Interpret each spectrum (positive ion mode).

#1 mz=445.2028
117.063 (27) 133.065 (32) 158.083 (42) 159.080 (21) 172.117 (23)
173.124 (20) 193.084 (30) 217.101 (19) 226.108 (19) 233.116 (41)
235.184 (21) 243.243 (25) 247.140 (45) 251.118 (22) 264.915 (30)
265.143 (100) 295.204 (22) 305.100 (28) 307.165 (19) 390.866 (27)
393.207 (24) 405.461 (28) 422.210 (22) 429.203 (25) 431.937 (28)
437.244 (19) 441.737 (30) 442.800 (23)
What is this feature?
Best ion formula, uncertain: C21H33O10+. This scan alone may not settle the call. Some main peaks are unassigned, so the spectrum may be mixed. Retention time: 2.7 min.

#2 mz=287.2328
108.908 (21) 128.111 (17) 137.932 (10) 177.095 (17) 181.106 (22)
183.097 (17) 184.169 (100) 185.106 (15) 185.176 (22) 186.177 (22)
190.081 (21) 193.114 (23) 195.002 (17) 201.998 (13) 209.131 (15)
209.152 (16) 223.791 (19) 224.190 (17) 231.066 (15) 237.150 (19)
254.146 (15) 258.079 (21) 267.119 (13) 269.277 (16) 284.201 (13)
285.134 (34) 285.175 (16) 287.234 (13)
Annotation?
Best ion formula, uncertain: C15H31N2O3+. This scan alone may not settle the call. Some main peaks are unassigned, so the spectrum may be mixed. Retention time: 3.4 min.

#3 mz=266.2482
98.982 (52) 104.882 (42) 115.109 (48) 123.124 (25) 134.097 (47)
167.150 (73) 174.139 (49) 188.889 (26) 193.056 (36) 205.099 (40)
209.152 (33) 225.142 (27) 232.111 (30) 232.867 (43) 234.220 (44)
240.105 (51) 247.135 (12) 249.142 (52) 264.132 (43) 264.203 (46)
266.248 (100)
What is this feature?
Best ion formula, uncertain: C17H32NO+. Another ion of the same compound would help confirm this. Some main peaks are unassigned, so the spectrum may be mixed. Retention time: 4.7 min.

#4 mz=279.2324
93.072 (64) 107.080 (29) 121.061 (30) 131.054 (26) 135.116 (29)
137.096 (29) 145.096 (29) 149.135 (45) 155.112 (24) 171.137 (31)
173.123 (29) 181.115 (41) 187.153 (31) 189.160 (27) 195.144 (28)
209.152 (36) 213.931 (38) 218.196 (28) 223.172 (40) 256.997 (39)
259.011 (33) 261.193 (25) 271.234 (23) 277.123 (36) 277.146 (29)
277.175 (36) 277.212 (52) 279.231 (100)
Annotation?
Best ion formula, uncertain: C18H31O2+. This scan alone may not settle the call. Some main peaks are unassigned, so the spectrum may be mixed. Retention time: 6.1 min.

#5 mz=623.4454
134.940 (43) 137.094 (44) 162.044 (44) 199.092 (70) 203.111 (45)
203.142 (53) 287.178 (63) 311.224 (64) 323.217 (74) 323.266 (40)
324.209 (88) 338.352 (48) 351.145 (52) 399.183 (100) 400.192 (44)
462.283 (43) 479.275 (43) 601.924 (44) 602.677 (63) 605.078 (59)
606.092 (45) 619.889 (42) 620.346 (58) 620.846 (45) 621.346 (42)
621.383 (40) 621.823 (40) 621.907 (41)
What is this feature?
Best ion formula, uncertain: C34H64NaO8+. Another ion of the same compound would help confirm this. Some main peaks are unassigned, so the spectrum may be mixed. Retention time: 6.2 min.

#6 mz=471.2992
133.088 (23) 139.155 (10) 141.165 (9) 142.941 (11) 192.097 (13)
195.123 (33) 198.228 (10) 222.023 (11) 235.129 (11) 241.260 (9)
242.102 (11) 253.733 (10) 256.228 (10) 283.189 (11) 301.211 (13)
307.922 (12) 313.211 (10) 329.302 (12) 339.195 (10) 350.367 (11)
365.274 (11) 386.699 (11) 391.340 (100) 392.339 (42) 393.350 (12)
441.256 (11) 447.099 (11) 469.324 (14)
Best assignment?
Best ion formula, uncertain: C22H47O8S+. Another ion of the same compound would help confirm this. Retention time: 7.2 min.

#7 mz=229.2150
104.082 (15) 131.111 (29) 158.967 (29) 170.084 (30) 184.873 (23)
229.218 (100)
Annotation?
Best ion formula, uncertain: C14H29O2+. Possibly formed in the source. Retention time: 8.5 min.

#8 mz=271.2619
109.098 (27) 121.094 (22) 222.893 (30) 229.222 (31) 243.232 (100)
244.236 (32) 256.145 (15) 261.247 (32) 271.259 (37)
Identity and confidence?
Likely formula C17H34O2 ([M+H]+, ion C17H35O2+). Retention time: 8.7 min.

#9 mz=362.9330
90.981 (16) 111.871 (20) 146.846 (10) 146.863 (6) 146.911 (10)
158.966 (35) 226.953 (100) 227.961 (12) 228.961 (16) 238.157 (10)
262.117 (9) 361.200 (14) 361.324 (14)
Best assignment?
Reads as inorganic or metal-containing ion. Estimated probability 0.80. Retention time: 9.0 min.

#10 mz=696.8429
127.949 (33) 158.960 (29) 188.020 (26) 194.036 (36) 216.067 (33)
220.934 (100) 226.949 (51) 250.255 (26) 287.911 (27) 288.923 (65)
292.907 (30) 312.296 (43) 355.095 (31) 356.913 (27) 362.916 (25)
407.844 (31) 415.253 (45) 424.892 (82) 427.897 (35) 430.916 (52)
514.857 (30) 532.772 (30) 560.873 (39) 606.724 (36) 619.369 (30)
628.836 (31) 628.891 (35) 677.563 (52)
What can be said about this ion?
Reads as inorganic or metal-containing ion. Estimated probability 0.65. Retention time: 10.0 min.

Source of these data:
Sample origin: Homo sapiens
Acquired on: maXis
Preparation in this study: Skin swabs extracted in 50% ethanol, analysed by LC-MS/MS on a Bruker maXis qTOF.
Sample metadata: time: day 5; material: facial skin swab
Study: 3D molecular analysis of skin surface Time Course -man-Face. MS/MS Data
